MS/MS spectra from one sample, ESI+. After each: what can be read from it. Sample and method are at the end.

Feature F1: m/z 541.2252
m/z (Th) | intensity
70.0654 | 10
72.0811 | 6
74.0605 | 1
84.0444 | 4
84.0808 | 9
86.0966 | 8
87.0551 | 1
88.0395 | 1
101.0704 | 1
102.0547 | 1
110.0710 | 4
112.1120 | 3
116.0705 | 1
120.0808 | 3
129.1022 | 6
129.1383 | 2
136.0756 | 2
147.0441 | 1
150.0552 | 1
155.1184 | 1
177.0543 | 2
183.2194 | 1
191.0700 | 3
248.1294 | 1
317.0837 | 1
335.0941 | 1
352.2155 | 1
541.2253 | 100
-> Low-mass fragments fit 155.1184 C8H15N2O+, 136.0756 C8H10NO+, 129.1383 C7H17N2+, 129.1022 C6H13N2O+, 120.0808 C8H10N+, 116.0705 C5H10NO2+, 112.1120 C7H14N+, 110.0710 C5H8N3+, 102.0547 C4H8NO2+, 101.0704 C4H9N2O+, 88.0395 C3H6NO2+, 87.0551 C3H7N2O+, 86.0966 C5H12N+, 84.0808 C5H10N+, 84.0444 C4H6NO+, 74.0605 C3H8NO+, 72.0811 C4H10N+, 70.0654 C4H8N+. Possible markers: 136.0756 (tyrosine immonium), 120.0808 (phenylalanine immonium), 110.0710 (histidine immonium). Candidate ion formulas, none certain: C22H33N6O10+ (score 0.22, explains 97%). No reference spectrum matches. Retention time: 2.6 min.

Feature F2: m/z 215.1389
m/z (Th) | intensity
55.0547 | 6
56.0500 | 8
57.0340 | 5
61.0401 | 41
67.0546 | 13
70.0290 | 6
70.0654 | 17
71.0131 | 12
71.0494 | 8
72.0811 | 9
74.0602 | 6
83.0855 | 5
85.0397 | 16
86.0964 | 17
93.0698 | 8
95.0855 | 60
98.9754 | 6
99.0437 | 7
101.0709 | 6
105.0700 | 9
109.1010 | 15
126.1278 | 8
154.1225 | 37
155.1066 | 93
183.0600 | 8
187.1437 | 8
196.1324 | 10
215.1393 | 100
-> [M+H]+ of C10H18N2O3; best candidate, uncertain: Dethiobiotin, CC1NC(=O)NC1CCCCCC(=O)O. Estimated probability 0.57. Retention time: 2.6 min.
Peak formulas, by exact mass: 55.0547 C4H7+; 56.0500 C3H6N+; 57.0340 C3H5O+; 67.0546 C5H7+; 70.0290 C3H4NO+; 70.0654 C4H8N+; 71.0131 C3H3O2+; 71.0494 C4H7O+; 72.0811 C4H10N+; 74.0602 C3H8NO+; 83.0855 C6H11+; 85.0397 C3H5N2O+; 86.0964 C5H12N+; 93.0698 C7H9+; 95.0855 C7H11+; 99.0437 C5H7O2+; 101.0709 C4H9N2O+; 105.0700 C8H9+; 109.1010 C8H13+; 126.1278 C8H16N+; 154.1225 C9H16NO+; 155.1066 C9H15O2+; 187.1437 C9H19N2O2+; 215.1393 C10H19N2O3+ precursor
Ranked candidates for C10H18N2O3 [M+H]+: Dethiobiotin, CC1NC(=O)NC1CCCCCC(=O)O 57%; not listed 43%

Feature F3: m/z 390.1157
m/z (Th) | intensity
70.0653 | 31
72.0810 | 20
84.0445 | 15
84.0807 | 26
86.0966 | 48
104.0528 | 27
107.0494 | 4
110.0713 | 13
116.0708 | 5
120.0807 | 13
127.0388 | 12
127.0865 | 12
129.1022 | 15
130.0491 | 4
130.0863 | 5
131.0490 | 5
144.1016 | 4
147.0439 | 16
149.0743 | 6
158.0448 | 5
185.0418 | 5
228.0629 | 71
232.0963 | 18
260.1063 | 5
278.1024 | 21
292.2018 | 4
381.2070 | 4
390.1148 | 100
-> Neutral losses: C6H10O5 to 228.0629. Low-mass fragments fit 158.0448 C6H8NO4+, 144.1016 C7H14NO2+, 130.0863 C6H12NO2+, 129.1022 C6H13N2O+, 127.0865 C6H11N2O+, 127.0388 C6H7O3+, 120.0807 C8H10N+, 116.0708 C5H10NO2+, 110.0713 C5H8N3+, 107.0494 C7H7O+, 86.0966 C5H12N+, 84.0807 C5H10N+, 84.0445 C4H6NO+, 72.0810 C4H10N+, 70.0653 C4H8N+. Possible markers: 120.0807 (phenylalanine immonium), 110.0713 (histidine immonium), 86.0966 (leucine or isoleucine immonium). Formula: undetermined. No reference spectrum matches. Retention time: 2.6 min.

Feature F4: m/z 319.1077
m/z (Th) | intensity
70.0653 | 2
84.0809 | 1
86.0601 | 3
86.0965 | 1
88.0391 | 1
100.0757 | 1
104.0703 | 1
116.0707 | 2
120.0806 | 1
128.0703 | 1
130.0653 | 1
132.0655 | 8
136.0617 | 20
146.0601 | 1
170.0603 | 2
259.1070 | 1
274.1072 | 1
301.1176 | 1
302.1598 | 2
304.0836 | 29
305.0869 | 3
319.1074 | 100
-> Low-mass fragments fit 136.0617 C5H6N5+, 132.0655 C5H10NO3+, 128.0703 C6H10NO2+, 116.0707 C5H10NO2+, 86.0601 C4H8NO+, 70.0653 C4H8N+. Possible markers: 136.0617 (protonated adenine). Formula: undetermined. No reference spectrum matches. Retention time: 2.6 min.

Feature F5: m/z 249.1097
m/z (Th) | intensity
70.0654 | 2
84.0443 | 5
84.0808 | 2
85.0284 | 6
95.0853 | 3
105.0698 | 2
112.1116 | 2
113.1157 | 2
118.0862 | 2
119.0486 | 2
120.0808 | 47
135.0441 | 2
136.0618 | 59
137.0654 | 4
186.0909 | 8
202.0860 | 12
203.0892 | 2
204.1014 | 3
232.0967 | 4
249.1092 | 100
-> Low-mass fragments fit 136.0618 C5H6N5+, 120.0808 C8H10N+, 95.0853 C7H11+, 85.0284 C4H5O2+, 84.0443 C4H6NO+. Possible markers: 136.0618 (protonated adenine), 120.0808 (phenylalanine immonium). Formula: undetermined. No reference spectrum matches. Retention time: 2.6 min.

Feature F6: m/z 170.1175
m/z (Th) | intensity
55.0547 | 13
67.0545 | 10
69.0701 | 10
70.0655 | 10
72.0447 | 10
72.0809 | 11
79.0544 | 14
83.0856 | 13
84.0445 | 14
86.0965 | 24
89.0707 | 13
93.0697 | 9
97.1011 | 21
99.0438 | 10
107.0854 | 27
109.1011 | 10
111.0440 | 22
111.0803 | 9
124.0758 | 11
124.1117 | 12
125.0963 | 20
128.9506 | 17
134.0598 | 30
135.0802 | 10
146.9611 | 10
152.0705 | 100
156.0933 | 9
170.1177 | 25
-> Likely formula C9H15NO2 ([M+H]+, ion C9H16NO2+). Estimated probability 0.73. Retention time: 2.6 min.
Peak formulas, by exact mass: 55.0547 C4H7+; 67.0545 C5H7+; 69.0701 C5H9+; 70.0655 C4H8N+; 72.0447 C3H6NO+; 72.0809 C4H10N+; 79.0544 C6H7+; 83.0856 C6H11+; 84.0445 C4H6NO+; 86.0965 C5H12N+; 93.0697 C7H9+; 97.1011 C7H13+; 99.0438 C5H7O2+; 107.0854 C8H11+; 109.1011 C8H13+; 111.0440 C6H7O2+; 111.0803 C7H11O+; 124.0758 C7H10NO+; 124.1117 C8H14N+; 125.0963 C8H13O+; 135.0802 C9H11O+; 170.1177 C9H16NO2+ precursor

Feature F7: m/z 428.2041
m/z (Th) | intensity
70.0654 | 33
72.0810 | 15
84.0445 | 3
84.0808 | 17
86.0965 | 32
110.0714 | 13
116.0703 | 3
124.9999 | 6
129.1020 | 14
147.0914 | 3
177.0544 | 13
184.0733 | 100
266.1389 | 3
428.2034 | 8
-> Likely formula C17H34NO9P ([M+H]+, ion C17H35NO9P+). Estimated probability 0.80. Retention time: 2.6 min.
Peak formulas, by exact mass: 70.0654 C4H8N+; 72.0810 C4H10N+; 84.0808 C5H10N+; 86.0965 C5H12N+; 124.9999 C2H6O4P+; 177.0544 C10H9O3+; 184.0733 C5H15NO4P+; 428.2034 C17H35NO9P+ precursor

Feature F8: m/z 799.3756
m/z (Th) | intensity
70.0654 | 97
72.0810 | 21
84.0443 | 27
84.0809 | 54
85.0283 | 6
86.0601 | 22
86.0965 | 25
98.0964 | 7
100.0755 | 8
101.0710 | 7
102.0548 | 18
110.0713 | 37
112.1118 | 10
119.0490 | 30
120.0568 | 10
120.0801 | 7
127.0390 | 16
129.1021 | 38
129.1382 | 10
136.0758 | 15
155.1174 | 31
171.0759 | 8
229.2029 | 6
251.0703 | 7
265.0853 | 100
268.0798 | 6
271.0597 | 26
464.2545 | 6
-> Low-mass fragments fit 171.0759 C7H11N2O3+, 136.0758 C8H10NO+, 129.1382 C7H17N2+, 129.1021 C6H13N2O+, 127.0390 C6H7O3+, 112.1118 C7H14N+, 110.0713 C5H8N3+, 102.0548 C4H8NO2+, 101.0710 C4H9N2O+, 100.0755 C5H10NO+, 98.0964 C6H12N+, 86.0965 C5H12N+, 86.0601 C4H8NO+, 85.0283 C4H5O2+, 84.0809 C5H10N+, 84.0443 C4H6NO+, 72.0810 C4H10N+, 70.0654 C4H8N+. Possible markers: 136.0758 (tyrosine immonium), 110.0713 (histidine immonium), 86.0965 (leucine or isoleucine immonium). Formula: undetermined. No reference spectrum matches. Retention time: 2.6 min.

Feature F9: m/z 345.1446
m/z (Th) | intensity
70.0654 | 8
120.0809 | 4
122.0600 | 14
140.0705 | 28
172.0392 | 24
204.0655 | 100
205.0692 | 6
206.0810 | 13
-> Best ion formula, uncertain: C18H21N2O5+. This spectrum alone may not be enough to confirm it. Estimated probability 0.59. Retention time: 2.6 min.
Peak formulas, by exact mass: 70.0654 C4H8N+; 122.0600 C7H8NO+; 140.0705 C7H10NO2+; 172.0392 C10H6NO2+; 204.0655 C11H10NO3+; 206.0810 C11H12NO3+
Ranked candidates for C18H20N2O5 [M+H]+: Tyr-Tyr, NC(Cc1ccc(O)cc1)C(=O)NC(Cc1ccc(O)cc1)C(=O)O 46%; not listed 54%

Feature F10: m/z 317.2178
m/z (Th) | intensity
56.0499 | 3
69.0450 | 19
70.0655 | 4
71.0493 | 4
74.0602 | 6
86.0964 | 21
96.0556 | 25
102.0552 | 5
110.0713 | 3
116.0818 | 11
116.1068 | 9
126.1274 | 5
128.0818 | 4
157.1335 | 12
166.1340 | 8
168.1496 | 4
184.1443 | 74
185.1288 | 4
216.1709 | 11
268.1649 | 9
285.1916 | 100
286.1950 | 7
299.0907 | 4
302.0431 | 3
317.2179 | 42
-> Likely formula C14H28N4O4 ([M+H]+, ion C14H29N4O4+). Estimated probability 0.75. Retention time: 2.7 min.
Peak formulas, by exact mass: 69.0450 C3H5N2+; 70.0655 C4H8N+; 74.0602 C3H8NO+; 86.0964 C5H12N+; 96.0556 C4H6N3+; 102.0552 C4H8NO2+; 116.0818 C4H10N3O+; 116.1068 C6H14NO+; 126.1274 C8H16N+; 128.0818 C5H10N3O+; 157.1335 C8H17N2O+; 166.1340 C9H16N3+; 168.1496 C9H18N3+; 184.1443 C9H18N3O+; 216.1709 C10H22N3O2+; 268.1649 C13H22N3O3+; 285.1916 C13H25N4O3+; 317.2179 C14H29N4O4+ precursor

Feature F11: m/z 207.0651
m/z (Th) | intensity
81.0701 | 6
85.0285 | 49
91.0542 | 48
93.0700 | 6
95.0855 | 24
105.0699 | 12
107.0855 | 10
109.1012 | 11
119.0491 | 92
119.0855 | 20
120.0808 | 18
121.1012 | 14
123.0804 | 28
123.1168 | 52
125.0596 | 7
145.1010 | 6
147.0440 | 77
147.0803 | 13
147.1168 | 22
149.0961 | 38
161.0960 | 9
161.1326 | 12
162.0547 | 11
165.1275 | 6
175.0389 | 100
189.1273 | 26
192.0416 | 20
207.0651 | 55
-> Neutral losses: CH4O to 175.0389, C2H4O2 to 147.0440. Candidate ion formulas, none certain: C11H11O4+ (score 0.75, explains 63%). If C11H11O4+: assigned ions: 175.0389 C10H7O3+, 147.0440 C9H7O2+, 125.0596 C7H9O2+, 123.0804 C8H11O+, 119.0855 C9H11+, 119.0491 C8H7O+, 107.0855 C8H11+, 105.0699 C8H9+, 93.0700 C7H9+, 91.0542 C7H7+, 85.0285 C4H5O2+. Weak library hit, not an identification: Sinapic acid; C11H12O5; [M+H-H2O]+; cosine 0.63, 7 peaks. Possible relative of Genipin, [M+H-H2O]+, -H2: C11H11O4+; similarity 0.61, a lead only. Retention time: 2.7 min.

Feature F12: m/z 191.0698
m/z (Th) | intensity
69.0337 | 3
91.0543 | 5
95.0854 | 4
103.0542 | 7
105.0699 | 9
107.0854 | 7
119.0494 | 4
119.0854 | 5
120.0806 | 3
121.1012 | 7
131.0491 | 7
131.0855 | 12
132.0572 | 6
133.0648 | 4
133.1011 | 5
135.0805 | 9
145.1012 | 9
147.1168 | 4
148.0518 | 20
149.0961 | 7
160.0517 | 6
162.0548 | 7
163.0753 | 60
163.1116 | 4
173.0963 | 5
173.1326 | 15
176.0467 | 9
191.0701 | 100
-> Tentatively 3,4-Dimethoxycinnamic acid, COc1ccc(C=CC(=O)O)cc1OC or a related isomer (C11H12O4, [M+H-H2O]+). Estimated probability 0.63. Retention time: 2.7 min.
Peak formulas, by exact mass: 69.0337 C4H5O+; 91.0543 C7H7+; 103.0542 C8H7+; 105.0699 C8H9+; 107.0854 C8H11+; 119.0494 C8H7O+; 119.0854 C9H11+; 131.0491 C9H7O+; 133.0648 C9H9O+; 135.0805 C9H11O+; 148.0518 C9H8O2+•; 160.0517 C10H8O2+•; 163.0753 C10H11O2+; 176.0467 C10H8O3+•; 191.0701 C11H11O3+ precursor
Ranked candidates for C11H12O4 [M+H-H2O]+: 3,4-Dimethoxycinnamic acid, COc1ccc(C=CC(=O)O)cc1OC 43%; 3,5-Dimethoxycinnamic acid, COc1cc(C=CC(=O)O)cc(OC)c1 3%; not listed 54%

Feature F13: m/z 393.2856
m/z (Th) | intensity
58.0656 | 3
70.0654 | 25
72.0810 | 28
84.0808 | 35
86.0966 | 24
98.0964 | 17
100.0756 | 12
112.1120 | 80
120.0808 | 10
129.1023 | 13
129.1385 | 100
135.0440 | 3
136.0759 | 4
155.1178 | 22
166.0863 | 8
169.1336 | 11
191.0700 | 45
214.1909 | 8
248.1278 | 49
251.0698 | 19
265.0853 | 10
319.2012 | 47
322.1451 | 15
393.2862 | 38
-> Likely formula C21H36N4O3 ([M+H]+, ion C21H37N4O3+). This scan alone may not settle the call. Estimated probability 0.85. Retention time: 2.7 min.
Peak formulas, by exact mass: 70.0654 C4H8N+; 72.0810 C4H10N+; 84.0808 C5H10N+; 86.0966 C5H12N+; 98.0964 C6H12N+; 100.0756 C5H10NO+; 112.1120 C7H14N+; 120.0808 C8H10N+; 129.1023 C6H13N2O+; 129.1385 C7H17N2+; 155.1178 C8H15N2O+; 166.0863 C9H12NO2+; 169.1336 C9H17N2O+; 191.0700 C11H11O3+; 214.1909 C11H24N3O+; 248.1278 C14H18NO3+; 319.2012 C18H27N2O3+; 393.2862 C21H37N4O3+ precursor
Ranked candidates for C21H36N4O3 [M+H]+: COc1ccc(C=CC(=O)NCCCNCCCCNCCCN)cc1OC (in silico) 12%; not listed 88%

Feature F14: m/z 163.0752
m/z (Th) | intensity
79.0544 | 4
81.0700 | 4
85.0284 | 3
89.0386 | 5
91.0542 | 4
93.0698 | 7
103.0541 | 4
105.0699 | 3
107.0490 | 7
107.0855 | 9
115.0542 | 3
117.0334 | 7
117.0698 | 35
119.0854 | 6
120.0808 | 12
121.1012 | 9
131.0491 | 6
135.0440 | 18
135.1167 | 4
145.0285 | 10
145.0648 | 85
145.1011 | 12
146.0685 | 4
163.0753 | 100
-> Neutral losses: H2O to 145.0648, C2H4 to 135.0440, CH2O2 to 117.0698. Candidate ion formulas, none certain: C10H11O2+ (score 0.96, explains 72%). If right, neutral C10H10O2, [M+H]+. If C10H11O2+: fragment formulas: 145.0648 C10H9O+, 135.0440 C8H7O2+, 131.0491 C9H7O+, 119.0854 C9H11+, 117.0698 C9H9+, 117.0334 C8H5O+, 115.0542 C9H7+, 107.0855 C8H11+, 107.0490 C7H7O+, 103.0541 C8H7+, 93.0698 C7H9+, 91.0542 C7H7+, 89.0386 C7H5+, 81.0700 C6H9+, 79.0544 C6H7+. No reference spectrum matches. Retention time: 2.7 min.

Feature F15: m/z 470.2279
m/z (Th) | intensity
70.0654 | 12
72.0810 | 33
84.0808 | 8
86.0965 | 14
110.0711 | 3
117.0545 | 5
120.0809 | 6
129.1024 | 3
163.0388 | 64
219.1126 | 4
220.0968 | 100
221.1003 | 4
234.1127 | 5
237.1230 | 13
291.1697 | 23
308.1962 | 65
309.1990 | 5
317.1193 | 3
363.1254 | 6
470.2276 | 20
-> Tentatively NCCCCN(CCCNC(=O)C=Cc1ccc(O)c(O)c1)C(=O)C=Cc1ccc(O)c(O)c1 or a related isomer (C25H31N3O6, [M+H]+). Estimated probability 0.52. Retention time: 2.7 min.
Peak formulas, by exact mass: 70.0654 C4H8N+; 72.0810 C4H10N+; 84.0808 C5H10N+; 86.0965 C5H12N+; 117.0545 C5H9O3+; 120.0809 C8H10N+; 163.0388 C9H7O3+; 220.0968 C12H14NO3+; 234.1127 C13H16NO3+; 237.1230 C12H17N2O3+; 291.1697 C16H23N2O3+; 308.1962 C16H26N3O3+; 470.2276 C25H32N3O6+ precursor
Ranked candidates for C25H31N3O6 [M+H]+: NCCCCN(CCCNC(=O)C=Cc1ccc(O)c(O)c1)C(=O)C=Cc1ccc(O)c(O)c1 11%; NCCCCNCCCN(C(=O)C=Cc1ccc(O)c(O)c1)C(=O)C=Cc1ccc(O)c(O)c1 4%; NCCCN(CCCCNC(=O)C=Cc1ccc(O)c(O)c1)C(=O)C=Cc1ccc(O)c(O)c1 3%; not listed 82%

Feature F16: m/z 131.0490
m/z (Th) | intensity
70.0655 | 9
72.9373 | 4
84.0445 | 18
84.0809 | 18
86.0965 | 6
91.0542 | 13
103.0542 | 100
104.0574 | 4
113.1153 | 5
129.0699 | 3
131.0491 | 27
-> Neutral losses: CO to 103.0542. Low-mass fragments fit 103.0542 C8H7+, 91.0542 C7H7+, 84.0809 C5H10N+, 70.0655 C4H8N+. Possible markers: 84.0809 (lysine or pipecolate immonium). Formula: undetermined. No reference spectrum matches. Retention time: 2.7 min.

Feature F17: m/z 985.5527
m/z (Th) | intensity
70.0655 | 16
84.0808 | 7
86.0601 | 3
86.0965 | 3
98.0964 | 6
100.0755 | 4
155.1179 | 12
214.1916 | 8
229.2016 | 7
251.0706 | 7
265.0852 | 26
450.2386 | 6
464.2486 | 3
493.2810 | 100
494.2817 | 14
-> Best ion formula, uncertain: C56H73N8O8+. Estimated probability 0.62. Retention time: 2.7 min.
Peak formulas, by exact mass: 70.0655 C4H8N+; 84.0808 C5H10N+; 98.0964 C6H12N+; 155.1179 C8H15N2O+; 214.1916 C11H24N3O+; 229.2016 C11H25N4O+; 251.0706 C16H11O3+

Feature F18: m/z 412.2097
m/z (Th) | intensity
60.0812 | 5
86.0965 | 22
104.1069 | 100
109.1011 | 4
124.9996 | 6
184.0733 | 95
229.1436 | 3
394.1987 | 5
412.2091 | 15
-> Tentatively the lipid LPC 9:1;O (C17H34NO8P, [M+H]+). Estimated probability 0.76. Retention time: 2.7 min.
Peak formulas, by exact mass: 60.0812 C3H10N+; 86.0965 C5H12N+; 104.1069 C5H14NO+; 109.1011 C8H13+; 124.9996 C2H6O4P+; 184.0733 C5H15NO4P+; 394.1987 C17H33NO7P+; 412.2091 C17H35NO8P+ precursor

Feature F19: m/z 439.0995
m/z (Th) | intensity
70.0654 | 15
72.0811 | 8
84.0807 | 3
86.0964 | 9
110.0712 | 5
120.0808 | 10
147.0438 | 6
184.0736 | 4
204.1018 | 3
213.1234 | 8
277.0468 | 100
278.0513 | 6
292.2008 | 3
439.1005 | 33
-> Neutral losses: C6H10O5 to 277.0468. Low-mass fragments fit 120.0808 C8H10N+, 86.0964 C5H12N+, 72.0811 C4H10N+, 70.0654 C4H8N+. Possible markers: 70.0654 (proline immonium). Formula: undetermined. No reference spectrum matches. Retention time: 2.7 min.

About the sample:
Source given for the study: C57BL/6N
MS platform: Q Exactive
Run details: latitude and longitude as deposited: 42.06 N, 87.67 W; method: C18 reverse phase, positive mode, Q Exactive; material: control food; extract: methanol-water (1:1); time: surgery
Data set: ONR Primary - Stool
